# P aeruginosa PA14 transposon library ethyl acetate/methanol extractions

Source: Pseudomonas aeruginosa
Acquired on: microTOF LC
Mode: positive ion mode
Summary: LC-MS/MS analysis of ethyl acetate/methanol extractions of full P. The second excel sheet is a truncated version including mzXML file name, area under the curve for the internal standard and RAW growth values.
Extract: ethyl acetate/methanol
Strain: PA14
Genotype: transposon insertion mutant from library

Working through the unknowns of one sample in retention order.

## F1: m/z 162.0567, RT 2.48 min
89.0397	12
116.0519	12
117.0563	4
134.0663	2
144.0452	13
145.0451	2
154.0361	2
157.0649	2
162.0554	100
The ion is C9H8NO2+. This scan alone may not settle the call.

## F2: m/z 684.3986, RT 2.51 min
70.0656	4	C4H8N+
86.0979	6	C5H12N+
102.0546	6	C4H8NO2+
126.0566	4
130.0451	4
185.1638	6	C10H21N2O+
189.1232	4
211.1406	7	C6H19N4O4+
212.1021	5	C9H14N3O3+
213.0928	4
215.1372	27
230.1119	93
231.1160	17
236.1308	4
243.1342	100
244.1324	11
245.1256	4
247.1045	4
268.1346	4
274.1550	4	C15H20N3O2+
283.1177	4
309.1404	4
329.1830	7
341.1908	5
342.2050	5
344.1762	5
356.2167	38
357.2297	14
409.2737	4
453.7346	4
455.2922	6
456.2964	4
481.1841	4	C22H29N2O10+
501.1865	4
512.4221	6
640.8561	4
C31H54N7O10+; most likely C31H53N7O10 as [M+H]+. No structure assigned. Likely class: Carboxylic acids and derivatives.

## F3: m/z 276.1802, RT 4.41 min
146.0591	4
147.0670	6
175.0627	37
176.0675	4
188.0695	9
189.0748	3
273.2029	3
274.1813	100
Reads as calcium adduct ion (CaC16H28O+).

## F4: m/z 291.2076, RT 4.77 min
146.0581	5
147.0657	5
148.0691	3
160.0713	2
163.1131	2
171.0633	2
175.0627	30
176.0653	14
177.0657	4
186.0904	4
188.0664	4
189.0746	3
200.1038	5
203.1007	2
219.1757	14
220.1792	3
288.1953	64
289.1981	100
Tentative composition C17H27N2O2+. This ion alone may not settle the call. Some main peaks are unassigned, so the spectrum may be mixed.
